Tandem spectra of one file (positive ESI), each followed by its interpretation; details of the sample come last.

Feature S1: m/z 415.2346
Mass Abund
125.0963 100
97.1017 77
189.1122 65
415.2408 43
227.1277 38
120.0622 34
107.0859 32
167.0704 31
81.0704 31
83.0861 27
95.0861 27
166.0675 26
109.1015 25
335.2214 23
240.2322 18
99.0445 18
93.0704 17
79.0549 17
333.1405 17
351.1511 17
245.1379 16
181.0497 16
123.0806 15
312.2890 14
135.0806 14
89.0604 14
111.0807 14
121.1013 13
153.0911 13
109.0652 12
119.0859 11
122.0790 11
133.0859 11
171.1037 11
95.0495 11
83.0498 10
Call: Likely formula C21H34O8 ([M+H]+, ion C21H35O8+). tR 4.5 min.
Fragment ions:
m/z 335.2214 C20H31O4+
m/z 245.1379 C12H21O5+
m/z 227.1277 C12H19O4+
m/z 189.1122 C9H17O4+
m/z 181.0497 C9H9O4+
m/z 167.0704 C9H11O3+
m/z 153.0911 C9H13O2+
m/z 135.0806 C9H11O+
m/z 125.0963 C8H13O+
m/z 123.0806 C8H11O+
m/z 121.1013 C9H13+
m/z 119.0859 C9H11+
m/z 111.0807 C7H11O+
m/z 109.1015 C8H13+
m/z 109.0652 C7H9O+
m/z 107.0859 C8H11+
m/z 99.0445 C5H7O2+
m/z 97.1017 C7H13+
m/z 95.0861 C7H11+
m/z 95.0495 C6H7O+
m/z 93.0704 C7H9+
m/z 89.0604 C4H9O2+
m/z 83.0861 C6H11+
m/z 83.0498 C5H7O+
m/z 81.0704 C6H9+
m/z 79.0549 C6H7+

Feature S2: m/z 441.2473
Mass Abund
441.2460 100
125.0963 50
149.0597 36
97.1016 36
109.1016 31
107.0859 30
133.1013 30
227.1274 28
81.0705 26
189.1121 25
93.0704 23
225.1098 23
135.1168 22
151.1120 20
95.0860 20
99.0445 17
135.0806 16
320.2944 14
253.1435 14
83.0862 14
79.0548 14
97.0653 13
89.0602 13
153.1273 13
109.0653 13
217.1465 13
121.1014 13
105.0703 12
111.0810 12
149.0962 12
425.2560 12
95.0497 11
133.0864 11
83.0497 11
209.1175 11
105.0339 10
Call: Tentative formulas, best first: C23H37O8+ 0.65. If C23H37O8+: main product ions: 253.1435 C14H21O4+, 227.1274 C12H19O4+, 209.1175 C12H17O3+, 189.1121 C9H17O4+, 153.1273 C10H17O+, 151.1120 C10H15O+, 149.0962 C10H13O+, 149.0597 C9H9O2+, 135.1168 C10H15+, 135.0806 C9H11O+, 125.0963 C8H13O+, 121.1014 C9H13+, 111.0810 C7H11O+, 109.1016 C8H13+, 109.0653 C7H9O+, 107.0859 C8H11+, 105.0703 C8H9+, 105.0339 C7H5O+, 99.0445 C5H7O2+, 97.1016 C7H13+, 97.0653 C6H9O+, 95.0860 C7H11+, 95.0497 C6H7O+, 93.0704 C7H9+, 89.0602 C4H9O2+, 83.0862 C6H11+, 83.0497 C5H7O+, 81.0705 C6H9+, 79.0548 C6H7+. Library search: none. tR 4.5 min.

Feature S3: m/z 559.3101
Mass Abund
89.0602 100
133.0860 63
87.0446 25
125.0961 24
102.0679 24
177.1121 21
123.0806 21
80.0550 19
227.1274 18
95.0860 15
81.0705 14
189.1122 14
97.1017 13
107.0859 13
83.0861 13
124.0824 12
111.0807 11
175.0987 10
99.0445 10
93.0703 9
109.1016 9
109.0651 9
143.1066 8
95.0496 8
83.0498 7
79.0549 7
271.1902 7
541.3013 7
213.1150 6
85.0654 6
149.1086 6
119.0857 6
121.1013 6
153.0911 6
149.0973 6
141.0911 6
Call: Tentative formulas, best first: C28H47O11+ 0.89. The first would be C28H46O11 as [M+H]+. If C28H47O11+: main product ions: 541.3013 C28H45O10+, 271.1902 C15H27O4+, 227.1274 C12H19O4+, 189.1122 C9H17O4+, 153.0911 C9H13O2+, 143.1066 C8H15O2+, 141.0911 C8H13O2+, 125.0961 C8H13O+, 123.0806 C8H11O+, 121.1013 C9H13+, 119.0857 C9H11+, 111.0807 C7H11O+, 109.1016 C8H13+, 109.0651 C7H9O+, 107.0859 C8H11+, 99.0445 C5H7O2+, 97.1017 C7H13+, 95.0860 C7H11+, 95.0496 C6H7O+, 93.0703 C7H9+, 89.0602 C4H9O2+, 87.0446 C4H7O2+, 85.0654 C5H9O+, 83.0861 C6H11+, 83.0498 C5H7O+, 81.0705 C6H9+, 79.0549 C6H7+. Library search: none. tR 4.5 min.

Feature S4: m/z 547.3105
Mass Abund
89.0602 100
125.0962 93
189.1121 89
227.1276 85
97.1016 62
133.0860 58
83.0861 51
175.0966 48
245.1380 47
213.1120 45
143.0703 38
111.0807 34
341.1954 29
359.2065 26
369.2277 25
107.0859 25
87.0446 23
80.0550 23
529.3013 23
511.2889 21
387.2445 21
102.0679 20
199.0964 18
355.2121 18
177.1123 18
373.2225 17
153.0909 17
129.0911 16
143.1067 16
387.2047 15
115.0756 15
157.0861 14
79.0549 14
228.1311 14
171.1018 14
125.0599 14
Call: Best ion formula, uncertain: C27H47O11+. tR 4.5 min.
Fragment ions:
m/z 529.3013 C27H45O10+
m/z 511.2889 C27H43O9+
m/z 373.2225 C19H33O7+
m/z 369.2277 C20H33O6+
m/z 359.2065 C18H31O7+
m/z 355.2121 C19H31O6+
m/z 341.1954 C18H29O6+
m/z 245.1380 C12H21O5+
m/z 227.1276 C12H19O4+
m/z 213.1120 C11H17O4+
m/z 199.0964 C10H15O4+
m/z 189.1121 C9H17O4+
m/z 175.0966 C8H15O4+
m/z 171.1018 C9H15O3+
m/z 157.0861 C8H13O3+
m/z 153.0909 C9H13O2+
m/z 143.1067 C8H15O2+
m/z 143.0703 C7H11O3+
m/z 129.0911 C7H13O2+
m/z 125.0962 C8H13O+
m/z 125.0599 C7H9O2+
m/z 115.0756 C6H11O2+
m/z 111.0807 C7H11O+
m/z 107.0859 C8H11+
m/z 97.1016 C7H13+
m/z 89.0602 C4H9O2+
m/z 87.0446 C4H7O2+
m/z 83.0861 C6H11+
m/z 79.0549 C6H7+

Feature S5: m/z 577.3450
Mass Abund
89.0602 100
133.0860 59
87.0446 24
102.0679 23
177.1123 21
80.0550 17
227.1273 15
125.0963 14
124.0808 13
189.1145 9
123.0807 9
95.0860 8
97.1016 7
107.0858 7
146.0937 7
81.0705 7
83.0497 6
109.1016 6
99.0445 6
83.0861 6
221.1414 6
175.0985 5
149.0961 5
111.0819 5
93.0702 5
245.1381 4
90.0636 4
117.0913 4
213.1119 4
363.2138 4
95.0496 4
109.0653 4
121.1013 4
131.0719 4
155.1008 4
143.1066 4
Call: Low-mass fragments fit 125.0963 C8H13O+, 123.0807 C8H11O+, 109.1016 C8H13+, 107.0858 C8H11+, 99.0445 C5H7O2+, 97.1016 C7H13+, 95.0860 C7H11+, 89.0602 C4H9O2+, 87.0446 C4H7O2+, 83.0861 C6H11+, 83.0497 C5H7O+, 81.0705 C6H9+. Possible markers: 89.0602 (polyethylene glycol unit). Formula: undetermined. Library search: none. tR 4.5 min.

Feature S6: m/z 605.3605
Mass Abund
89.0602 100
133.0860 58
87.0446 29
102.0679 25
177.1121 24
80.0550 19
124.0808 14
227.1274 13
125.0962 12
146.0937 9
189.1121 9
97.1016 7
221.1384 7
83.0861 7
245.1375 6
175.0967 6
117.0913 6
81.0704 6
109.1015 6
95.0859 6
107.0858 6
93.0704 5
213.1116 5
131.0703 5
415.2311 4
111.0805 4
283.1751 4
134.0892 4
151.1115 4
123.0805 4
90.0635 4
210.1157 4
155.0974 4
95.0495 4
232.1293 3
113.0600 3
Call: Low-mass fragments fit 131.0703 C6H11O3+, 125.0962 C8H13O+, 117.0913 C6H13O2+, 109.1015 C8H13+, 107.0858 C8H11+, 97.1016 C7H13+, 95.0859 C7H11+, 93.0704 C7H9+, 89.0602 C4H9O2+, 87.0446 C4H7O2+, 83.0861 C6H11+, 81.0704 C6H9+. Possible markers: 89.0602 (polyethylene glycol unit). Formula: undetermined. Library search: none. tR 4.5 min.

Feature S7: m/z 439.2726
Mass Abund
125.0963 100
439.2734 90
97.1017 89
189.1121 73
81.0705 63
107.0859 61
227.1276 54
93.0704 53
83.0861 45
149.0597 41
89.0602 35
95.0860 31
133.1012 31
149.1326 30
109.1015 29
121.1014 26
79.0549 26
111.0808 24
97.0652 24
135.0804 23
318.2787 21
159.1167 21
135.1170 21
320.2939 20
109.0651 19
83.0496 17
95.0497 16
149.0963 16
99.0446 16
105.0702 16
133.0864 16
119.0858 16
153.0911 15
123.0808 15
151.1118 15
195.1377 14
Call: Tentative formulas, best first: C21H43O7S+ 0.81. The first would be C21H42O7S as [M+H]+. If C21H43O7S+: main product ions: 227.1276 C12H19O4+, 195.1377 C12H19O2+, 189.1121 C9H17O4+, 159.1167 C12H15+, 153.0911 C9H13O2+, 151.1118 C10H15O+, 149.1326 C11H17+, 149.0963 C10H13O+, 149.0597 C9H9O2+, 135.1170 C10H15+, 135.0804 C9H11O+, 125.0963 C8H13O+, 123.0808 C8H11O+, 121.1014 C9H13+, 119.0858 C9H11+, 111.0808 C7H11O+, 109.1015 C8H13+, 109.0651 C7H9O+, 107.0859 C8H11+, 105.0702 C8H9+, 99.0446 C5H7O2+, 97.1017 C7H13+, 97.0652 C6H9O+, 95.0860 C7H11+, 95.0497 C6H7O+, 93.0704 C7H9+, 89.0602 C4H9O2+, 83.0861 C6H11+, 83.0496 C5H7O+, 81.0705 C6H9+, 79.0549 C6H7+. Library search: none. tR 4.5 min.

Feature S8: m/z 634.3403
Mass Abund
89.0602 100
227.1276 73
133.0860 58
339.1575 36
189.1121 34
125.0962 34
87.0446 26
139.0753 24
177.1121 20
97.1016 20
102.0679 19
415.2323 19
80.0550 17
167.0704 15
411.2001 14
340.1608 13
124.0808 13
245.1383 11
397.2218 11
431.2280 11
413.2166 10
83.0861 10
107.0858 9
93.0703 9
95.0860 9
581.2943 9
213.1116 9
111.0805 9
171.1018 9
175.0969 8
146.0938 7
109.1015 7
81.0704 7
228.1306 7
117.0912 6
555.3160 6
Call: Best ion formula, uncertain: C30H52NO13+. tR 4.5 min.
Fragment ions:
m/z 581.2943 C30H45O11+
m/z 555.3160 C29H47O10+
m/z 431.2280 C21H35O9+
m/z 415.2323 C21H35O8+
m/z 413.2166 C21H33O8+
m/z 411.2001 C21H31O8+
m/z 397.2218 C21H33O7+
m/z 245.1383 C12H21O5+
m/z 227.1276 C12H19O4+
m/z 213.1116 C11H17O4+
m/z 189.1121 C9H17O4+
m/z 175.0969 C8H15O4+
m/z 171.1018 C9H15O3+
m/z 167.0704 C9H11O3+
m/z 139.0753 C8H11O2+
m/z 125.0962 C8H13O+
m/z 117.0912 C6H13O2+
m/z 111.0805 C7H11O+
m/z 109.1015 C8H13+
m/z 107.0858 C8H11+
m/z 97.1016 C7H13+
m/z 95.0860 C7H11+
m/z 93.0703 C7H9+
m/z 89.0602 C4H9O2+
m/z 87.0446 C4H7O2+
m/z 83.0861 C6H11+
m/z 81.0704 C6H9+

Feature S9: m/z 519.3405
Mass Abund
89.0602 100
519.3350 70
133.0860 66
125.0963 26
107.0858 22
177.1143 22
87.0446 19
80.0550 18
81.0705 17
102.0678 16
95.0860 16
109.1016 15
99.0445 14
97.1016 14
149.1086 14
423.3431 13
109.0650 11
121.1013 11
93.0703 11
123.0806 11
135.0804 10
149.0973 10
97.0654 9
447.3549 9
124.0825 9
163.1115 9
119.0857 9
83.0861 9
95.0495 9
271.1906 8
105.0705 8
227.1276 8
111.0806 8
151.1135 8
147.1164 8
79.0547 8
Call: Low-mass fragments fit 147.1164 C11H15+, 125.0963 C8H13O+, 123.0806 C8H11O+, 121.1013 C9H13+, 119.0857 C9H11+, 111.0806 C7H11O+, 109.1016 C8H13+, 109.0650 C7H9O+, 107.0858 C8H11+, 105.0705 C8H9+, 99.0445 C5H7O2+, 97.1016 C7H13+, 97.0654 C6H9O+, 95.0860 C7H11+, 95.0495 C6H7O+, 93.0703 C7H9+, 89.0602 C4H9O2+, 87.0446 C4H7O2+, 83.0861 C6H11+, 81.0705 C6H9+, 79.0547 C6H7+. Possible markers: 89.0602 (polyethylene glycol unit). Formula: undetermined. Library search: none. tR 4.5 min.

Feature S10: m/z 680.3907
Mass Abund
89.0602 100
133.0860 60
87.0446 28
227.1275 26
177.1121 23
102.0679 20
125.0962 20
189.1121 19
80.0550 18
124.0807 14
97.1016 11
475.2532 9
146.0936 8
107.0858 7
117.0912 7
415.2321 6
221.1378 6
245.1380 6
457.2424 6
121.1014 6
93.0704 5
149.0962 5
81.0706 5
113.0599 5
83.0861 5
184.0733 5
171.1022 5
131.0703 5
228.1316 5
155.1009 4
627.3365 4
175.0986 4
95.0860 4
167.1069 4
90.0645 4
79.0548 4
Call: Low-mass fragments fit 149.0962 C10H13O+, 125.0962 C8H13O+, 121.1014 C9H13+, 117.0912 C6H13O2+, 113.0599 C6H9O2+, 107.0858 C8H11+, 97.1016 C7H13+, 93.0704 C7H9+, 89.0602 C4H9O2+, 87.0446 C4H7O2+, 83.0861 C6H11+, 81.0706 C6H9+. Possible markers: 89.0602 (polyethylene glycol unit). Formula: undetermined. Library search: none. tR 4.5 min.

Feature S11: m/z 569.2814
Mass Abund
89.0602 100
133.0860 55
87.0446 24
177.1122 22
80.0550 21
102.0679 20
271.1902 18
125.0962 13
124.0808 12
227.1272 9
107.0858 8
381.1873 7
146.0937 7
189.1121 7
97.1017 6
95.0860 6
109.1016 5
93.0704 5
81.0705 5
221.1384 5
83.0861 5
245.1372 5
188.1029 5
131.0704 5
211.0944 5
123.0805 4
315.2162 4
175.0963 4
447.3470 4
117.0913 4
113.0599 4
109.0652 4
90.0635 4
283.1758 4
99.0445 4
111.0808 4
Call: Tentative formulas, best first: C25H45O14+ 0.62. The first would be C25H44O14 as [M+H]+. If C25H45O14+: fragment formulas: 315.2162 C17H31O5+, 271.1902 C15H27O4+, 227.1272 C12H19O4+, 221.1384 C10H21O5+, 189.1121 C9H17O4+, 175.0963 C8H15O4+, 131.0704 C6H11O3+, 125.0962 C8H13O+, 123.0805 C8H11O+, 117.0913 C6H13O2+, 113.0599 C6H9O2+, 109.1016 C8H13+, 107.0858 C8H11+, 97.1017 C7H13+, 95.0860 C7H11+, 93.0704 C7H9+, 89.0602 C4H9O2+, 87.0446 C4H7O2+, 83.0861 C6H11+, 81.0705 C6H9+. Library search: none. tR 4.5 min.

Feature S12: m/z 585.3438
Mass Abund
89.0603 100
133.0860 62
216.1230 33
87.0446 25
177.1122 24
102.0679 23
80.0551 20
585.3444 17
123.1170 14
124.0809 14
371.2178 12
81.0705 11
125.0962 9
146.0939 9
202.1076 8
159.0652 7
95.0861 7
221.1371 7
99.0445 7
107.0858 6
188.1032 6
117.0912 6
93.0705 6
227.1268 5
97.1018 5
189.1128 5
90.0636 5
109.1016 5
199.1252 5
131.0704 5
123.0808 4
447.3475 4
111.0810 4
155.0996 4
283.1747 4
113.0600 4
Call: Low-mass fragments fit 125.0962 C8H13O+, 123.1170 C9H15+, 117.0912 C6H13O2+, 107.0858 C8H11+, 99.0445 C5H7O2+, 97.1018 C7H13+, 95.0861 C7H11+, 93.0705 C7H9+, 89.0603 C4H9O2+, 87.0446 C4H7O2+, 81.0705 C6H9+. Possible markers: 89.0603 (polyethylene glycol unit). Formula: undetermined. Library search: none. tR 4.5 min.

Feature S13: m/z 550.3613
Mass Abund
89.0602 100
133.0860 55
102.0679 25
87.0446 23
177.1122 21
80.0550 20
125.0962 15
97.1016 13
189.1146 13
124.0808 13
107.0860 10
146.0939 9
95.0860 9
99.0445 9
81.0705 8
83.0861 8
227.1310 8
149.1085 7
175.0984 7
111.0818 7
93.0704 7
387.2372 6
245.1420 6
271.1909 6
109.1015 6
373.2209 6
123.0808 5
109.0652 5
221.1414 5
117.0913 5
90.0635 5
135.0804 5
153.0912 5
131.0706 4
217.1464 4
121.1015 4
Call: Best ion formula, uncertain: C27H52NO10+. Another ion of the same compound would help confirm this. tR 4.6 min.
Fragment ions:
m/z 387.2372 C20H35O7+
m/z 373.2209 C19H33O7+
m/z 271.1909 C15H27O4+
m/z 189.1146 C12H15NO+•
m/z 153.0912 C9H13O2+
m/z 135.0804 C9H11O+
m/z 131.0706 C6H11O3+
m/z 125.0962 C8H13O+
m/z 123.0808 C8H11O+
m/z 121.1015 C9H13+
m/z 117.0913 C6H13O2+
m/z 109.1015 C8H13+
m/z 109.0652 C7H9O+
m/z 107.0860 C8H11+
m/z 99.0445 C5H7O2+
m/z 97.1016 C7H13+
m/z 95.0860 C7H11+
m/z 93.0704 C7H9+
m/z 89.0602 C4H9O2+
m/z 87.0446 C4H7O2+
m/z 83.0861 C6H11+
m/z 81.0705 C6H9+

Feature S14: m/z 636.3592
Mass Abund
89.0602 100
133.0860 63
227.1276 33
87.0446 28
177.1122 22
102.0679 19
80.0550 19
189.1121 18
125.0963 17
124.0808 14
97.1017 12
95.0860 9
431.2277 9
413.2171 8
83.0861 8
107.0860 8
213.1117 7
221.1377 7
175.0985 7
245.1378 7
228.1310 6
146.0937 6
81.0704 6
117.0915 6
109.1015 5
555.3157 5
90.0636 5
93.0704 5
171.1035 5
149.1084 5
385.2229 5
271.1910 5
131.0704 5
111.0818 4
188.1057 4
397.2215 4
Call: Likely formula C30H50O13 ([M+NH4]+, ion C30H54NO13+). A better scan would help confirm this. tR 4.6 min.
Fragment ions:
m/z 555.3157 C29H47O10+
m/z 431.2277 C21H35O9+
m/z 413.2171 C21H33O8+
m/z 397.2215 C21H33O7+
m/z 385.2229 C20H33O7+
m/z 271.1910 C15H27O4+
m/z 245.1378 C12H21O5+
m/z 227.1276 C12H19O4+
m/z 221.1377 C10H21O5+
m/z 213.1117 C11H17O4+
m/z 189.1121 C9H17O4+
m/z 131.0704 C6H11O3+
m/z 125.0963 C8H13O+
m/z 117.0915 C6H13O2+
m/z 109.1015 C8H13+
m/z 107.0860 C8H11+
m/z 97.1017 C7H13+
m/z 95.0860 C7H11+
m/z 93.0704 C7H9+
m/z 89.0602 C4H9O2+
m/z 87.0446 C4H7O2+
m/z 83.0861 C6H11+
m/z 81.0704 C6H9+

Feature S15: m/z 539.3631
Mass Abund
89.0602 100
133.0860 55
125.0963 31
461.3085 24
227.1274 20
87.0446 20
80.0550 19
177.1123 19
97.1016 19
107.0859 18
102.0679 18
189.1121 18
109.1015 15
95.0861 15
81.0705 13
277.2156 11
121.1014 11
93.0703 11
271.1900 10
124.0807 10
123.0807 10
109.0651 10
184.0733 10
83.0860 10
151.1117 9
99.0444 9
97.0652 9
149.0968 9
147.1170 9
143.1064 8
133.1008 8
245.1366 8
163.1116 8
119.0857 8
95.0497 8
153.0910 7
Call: Low-mass fragments fit 149.0968 C10H13O+, 147.1170 C11H15+, 125.0963 C8H13O+, 123.0807 C8H11O+, 121.1014 C9H13+, 119.0857 C9H11+, 109.1015 C8H13+, 109.0651 C7H9O+, 107.0859 C8H11+, 99.0444 C5H7O2+, 97.1016 C7H13+, 97.0652 C6H9O+, 95.0861 C7H11+, 95.0497 C6H7O+, 93.0703 C7H9+, 89.0602 C4H9O2+, 87.0446 C4H7O2+, 83.0860 C6H11+, 81.0705 C6H9+. Possible markers: 89.0602 (polyethylene glycol unit). Formula: undetermined. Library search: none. tR 4.5 min.

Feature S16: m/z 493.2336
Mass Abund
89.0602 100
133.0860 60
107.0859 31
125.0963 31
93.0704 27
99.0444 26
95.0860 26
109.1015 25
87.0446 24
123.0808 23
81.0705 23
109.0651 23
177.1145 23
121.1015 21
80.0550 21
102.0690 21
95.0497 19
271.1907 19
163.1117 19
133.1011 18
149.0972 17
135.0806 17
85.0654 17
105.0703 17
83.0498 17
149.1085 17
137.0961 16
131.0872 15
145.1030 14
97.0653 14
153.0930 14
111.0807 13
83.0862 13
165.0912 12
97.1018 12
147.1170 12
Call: Low-mass fragments fit 147.1170 C11H15+, 135.0806 C9H11O+, 125.0963 C8H13O+, 123.0808 C8H11O+, 121.1015 C9H13+, 111.0807 C7H11O+, 109.1015 C8H13+, 109.0651 C7H9O+, 107.0859 C8H11+, 105.0703 C8H9+, 99.0444 C5H7O2+, 97.1018 C7H13+, 97.0653 C6H9O+, 95.0860 C7H11+, 95.0497 C6H7O+, 93.0704 C7H9+, 89.0602 C4H9O2+, 87.0446 C4H7O2+, 85.0654 C5H9O+, 83.0862 C6H11+, 83.0498 C5H7O+, 81.0705 C6H9+. Possible markers: 89.0602 (polyethylene glycol unit). Tentative formulas, best first: C28H33N2O6+ 0.24. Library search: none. tR 4.5 min.

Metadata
Source given for the study: Homo sapiens
Mass spectrometer: Q Exactive
Study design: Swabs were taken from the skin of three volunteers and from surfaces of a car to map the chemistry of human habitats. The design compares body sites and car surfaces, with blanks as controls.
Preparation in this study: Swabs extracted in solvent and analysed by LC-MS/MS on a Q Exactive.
Area: driver
Material: car surface swab
Project: MS Group 3 through 3
